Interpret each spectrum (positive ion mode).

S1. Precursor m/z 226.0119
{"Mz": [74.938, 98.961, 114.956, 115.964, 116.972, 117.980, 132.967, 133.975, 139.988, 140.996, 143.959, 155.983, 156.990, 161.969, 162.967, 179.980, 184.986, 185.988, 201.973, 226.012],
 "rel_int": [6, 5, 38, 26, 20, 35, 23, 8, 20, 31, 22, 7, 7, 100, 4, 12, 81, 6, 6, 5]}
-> Likely inorganic or metal-containing ion. Eluted at 7.3 min.

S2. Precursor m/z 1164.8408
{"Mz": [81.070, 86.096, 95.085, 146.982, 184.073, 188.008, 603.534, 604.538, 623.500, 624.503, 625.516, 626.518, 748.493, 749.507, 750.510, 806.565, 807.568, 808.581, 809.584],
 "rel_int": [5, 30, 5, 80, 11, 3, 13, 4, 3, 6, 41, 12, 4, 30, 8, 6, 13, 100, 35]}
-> Fragments with one fitting formula: 95.085 C7H11+, 86.096 C5H12N+. Eluted at 7.3 min.

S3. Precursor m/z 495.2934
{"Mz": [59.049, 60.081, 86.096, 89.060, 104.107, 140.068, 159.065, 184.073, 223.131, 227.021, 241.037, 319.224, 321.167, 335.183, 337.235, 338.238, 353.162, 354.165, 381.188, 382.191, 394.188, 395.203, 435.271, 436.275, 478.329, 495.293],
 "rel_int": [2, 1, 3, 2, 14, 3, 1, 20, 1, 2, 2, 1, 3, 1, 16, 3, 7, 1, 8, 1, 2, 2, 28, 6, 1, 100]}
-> Precursor loses C2H4O2 to 435.271. Fragments with one fitting formula: 104.107 C5H14NO+, 86.096 C5H12N+, 59.049 C3H7O+. Eluted at 7.4 min.

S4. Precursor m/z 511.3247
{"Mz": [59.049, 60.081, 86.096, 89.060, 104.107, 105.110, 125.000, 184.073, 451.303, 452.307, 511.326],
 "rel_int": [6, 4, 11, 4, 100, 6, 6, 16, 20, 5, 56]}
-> Precursor loses C2H4O2 to 451.303. Fragments with one fitting formula: 104.107 C5H14NO+, 86.096 C5H12N+, 59.049 C3H7O+. Eluted at 7.4 min.

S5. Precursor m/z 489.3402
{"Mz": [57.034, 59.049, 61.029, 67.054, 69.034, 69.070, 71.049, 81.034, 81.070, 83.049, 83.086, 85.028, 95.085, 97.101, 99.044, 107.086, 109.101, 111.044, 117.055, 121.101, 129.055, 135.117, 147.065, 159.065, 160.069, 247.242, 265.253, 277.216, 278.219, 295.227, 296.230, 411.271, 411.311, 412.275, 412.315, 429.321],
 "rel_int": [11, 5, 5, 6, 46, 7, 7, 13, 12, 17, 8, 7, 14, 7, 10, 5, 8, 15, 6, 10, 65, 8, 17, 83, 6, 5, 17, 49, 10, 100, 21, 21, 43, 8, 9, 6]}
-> Assigned ions: 295.227 C18H31O3+, 159.065 C7H11O4+, 129.055 C6H9O3+, 69.034 C4H5O+. Ion C26H49O8+, likely [M+H]+ of C26H48O8; structure open. Eluted at 7.4 min.

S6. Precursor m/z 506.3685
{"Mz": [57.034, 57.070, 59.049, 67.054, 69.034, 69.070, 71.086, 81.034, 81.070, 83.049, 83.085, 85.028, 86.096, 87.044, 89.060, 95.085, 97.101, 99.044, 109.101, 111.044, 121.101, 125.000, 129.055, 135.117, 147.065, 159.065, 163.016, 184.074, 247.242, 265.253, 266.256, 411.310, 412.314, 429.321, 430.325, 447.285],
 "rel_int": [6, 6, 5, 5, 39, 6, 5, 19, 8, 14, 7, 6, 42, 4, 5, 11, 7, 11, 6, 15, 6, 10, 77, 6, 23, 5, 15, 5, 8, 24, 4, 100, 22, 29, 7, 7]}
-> Formula candidates: C26H52NO8+ (score 0.54, explains 84%). Fragments with one fitting formula: 129.055 C6H9O3+, 86.096 C5H12N+, 69.034 C4H5O+. Eluted at 7.4 min.

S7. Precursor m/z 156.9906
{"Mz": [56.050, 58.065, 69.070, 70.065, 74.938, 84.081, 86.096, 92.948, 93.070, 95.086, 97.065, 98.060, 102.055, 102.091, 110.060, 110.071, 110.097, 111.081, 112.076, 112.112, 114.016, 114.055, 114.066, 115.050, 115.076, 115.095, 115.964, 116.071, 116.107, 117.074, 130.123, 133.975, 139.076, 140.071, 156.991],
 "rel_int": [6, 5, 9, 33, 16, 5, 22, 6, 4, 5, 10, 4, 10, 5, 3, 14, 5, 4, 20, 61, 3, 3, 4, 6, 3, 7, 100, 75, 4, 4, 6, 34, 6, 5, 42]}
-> No annotation. Eluted at 7.4 min.

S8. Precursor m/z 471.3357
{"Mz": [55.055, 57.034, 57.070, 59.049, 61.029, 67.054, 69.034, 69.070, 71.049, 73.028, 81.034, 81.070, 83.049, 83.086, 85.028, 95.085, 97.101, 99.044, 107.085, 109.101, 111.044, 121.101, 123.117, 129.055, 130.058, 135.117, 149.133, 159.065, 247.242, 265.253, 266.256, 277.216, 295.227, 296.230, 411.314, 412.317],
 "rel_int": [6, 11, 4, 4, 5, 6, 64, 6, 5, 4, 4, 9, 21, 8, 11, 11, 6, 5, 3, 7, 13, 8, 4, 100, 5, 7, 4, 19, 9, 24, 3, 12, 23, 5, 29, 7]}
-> Precursor loses C2H4O2 to 411.314. Fragments with one fitting formula: 129.055 C6H9O3+, 83.049 C5H7O+, 69.034 C4H5O+. Eluted at 7.5 min.

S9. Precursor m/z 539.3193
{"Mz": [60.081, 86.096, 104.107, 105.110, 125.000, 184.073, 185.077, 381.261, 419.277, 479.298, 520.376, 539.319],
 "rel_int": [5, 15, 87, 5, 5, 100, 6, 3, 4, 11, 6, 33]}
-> Precursor loses C2H4O2 to 479.298. Fragments with one fitting formula: 104.107 C5H14NO+, 86.096 C5H12N+. Eluted at 7.5 min.

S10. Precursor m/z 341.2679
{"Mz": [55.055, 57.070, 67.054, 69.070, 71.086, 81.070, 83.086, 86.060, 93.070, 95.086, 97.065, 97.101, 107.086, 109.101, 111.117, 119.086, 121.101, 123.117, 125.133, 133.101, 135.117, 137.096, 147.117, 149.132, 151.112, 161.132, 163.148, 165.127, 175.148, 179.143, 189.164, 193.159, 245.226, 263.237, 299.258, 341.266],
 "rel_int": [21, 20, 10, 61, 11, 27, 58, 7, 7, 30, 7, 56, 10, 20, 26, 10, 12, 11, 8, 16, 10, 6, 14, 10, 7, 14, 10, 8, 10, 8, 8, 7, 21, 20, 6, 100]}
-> Fragments with one fitting formula: 97.101 C7H13+, 83.086 C6H11+, 69.070 C5H9+. Eluted at 7.5 min.

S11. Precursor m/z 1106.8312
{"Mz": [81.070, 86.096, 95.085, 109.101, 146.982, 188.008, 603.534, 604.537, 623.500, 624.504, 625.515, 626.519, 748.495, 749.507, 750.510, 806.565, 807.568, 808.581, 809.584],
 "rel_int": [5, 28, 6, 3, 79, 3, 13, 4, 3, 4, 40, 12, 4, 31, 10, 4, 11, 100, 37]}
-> Fragments with one fitting formula: 95.085 C7H11+, 86.096 C5H12N+. Eluted at 7.5 min.

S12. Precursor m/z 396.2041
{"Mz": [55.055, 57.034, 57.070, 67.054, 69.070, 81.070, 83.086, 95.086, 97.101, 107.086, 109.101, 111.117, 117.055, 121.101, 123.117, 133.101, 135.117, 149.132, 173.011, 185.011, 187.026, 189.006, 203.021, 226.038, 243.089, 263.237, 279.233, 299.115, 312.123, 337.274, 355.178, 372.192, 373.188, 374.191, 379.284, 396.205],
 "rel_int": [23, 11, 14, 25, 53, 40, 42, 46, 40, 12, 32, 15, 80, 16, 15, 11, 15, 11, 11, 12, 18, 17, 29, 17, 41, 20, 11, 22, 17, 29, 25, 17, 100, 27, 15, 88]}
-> Fragments with one fitting formula: 117.055 C5H9O3+, 95.086 C7H11+, 69.070 C5H9+. Eluted at 7.6 min.

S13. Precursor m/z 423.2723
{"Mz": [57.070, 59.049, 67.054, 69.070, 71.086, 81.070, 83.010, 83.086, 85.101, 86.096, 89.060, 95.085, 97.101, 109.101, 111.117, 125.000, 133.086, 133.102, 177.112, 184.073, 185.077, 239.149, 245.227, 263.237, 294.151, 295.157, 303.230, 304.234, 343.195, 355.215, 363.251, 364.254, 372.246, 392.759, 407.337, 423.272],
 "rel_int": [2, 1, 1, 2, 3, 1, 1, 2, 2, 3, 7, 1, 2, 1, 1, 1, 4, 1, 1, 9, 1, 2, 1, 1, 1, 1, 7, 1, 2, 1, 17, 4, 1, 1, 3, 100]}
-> Precursor loses C2H4O2 to 363.251. Fragments with one fitting formula: 133.086 C6H13O3+, 89.060 C4H9O2+, 71.086 C5H11+. Eluted at 7.6 min.

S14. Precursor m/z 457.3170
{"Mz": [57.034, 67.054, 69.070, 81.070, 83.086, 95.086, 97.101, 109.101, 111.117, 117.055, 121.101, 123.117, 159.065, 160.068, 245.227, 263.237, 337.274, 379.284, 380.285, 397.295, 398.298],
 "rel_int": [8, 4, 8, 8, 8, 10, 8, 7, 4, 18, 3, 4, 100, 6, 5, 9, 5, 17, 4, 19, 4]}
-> Ion formula probably C25H45O7+. Eluted at 7.6 min.

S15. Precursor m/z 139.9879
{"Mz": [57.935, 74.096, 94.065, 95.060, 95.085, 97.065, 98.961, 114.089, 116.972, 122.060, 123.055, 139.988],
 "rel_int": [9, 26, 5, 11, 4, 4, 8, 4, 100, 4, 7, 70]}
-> No confident match or formula. Eluted at 7.7 min.

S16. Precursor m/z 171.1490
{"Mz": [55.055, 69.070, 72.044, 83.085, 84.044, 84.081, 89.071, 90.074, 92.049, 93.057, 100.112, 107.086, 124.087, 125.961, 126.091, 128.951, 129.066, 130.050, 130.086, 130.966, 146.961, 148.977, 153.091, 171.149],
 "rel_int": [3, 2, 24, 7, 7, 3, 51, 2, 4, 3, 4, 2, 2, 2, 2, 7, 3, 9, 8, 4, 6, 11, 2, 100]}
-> Ion C9H19N2O+, likely [M+H]+ of C9H18N2O; structure open. Eluted at 7.7 min.
Possible structures for C9H18N2O [M+H]+ (probability): 3-Cyclohexyl-1,1-dimethylurea, CN(C)C(=O)NC1CCCCC1 0.14; none of these 0.86

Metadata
Organism: Baboon
Instrument: Q Exactive
Study design: Untargeted LC-MS/MS profiling of baboon blood samples run in positive mode with a pooled QC.
Preparation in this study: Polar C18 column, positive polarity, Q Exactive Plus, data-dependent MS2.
Material: blood
Method: Polar C18, positive polarity, Q Exactive Plus, ddMS2
Dataset: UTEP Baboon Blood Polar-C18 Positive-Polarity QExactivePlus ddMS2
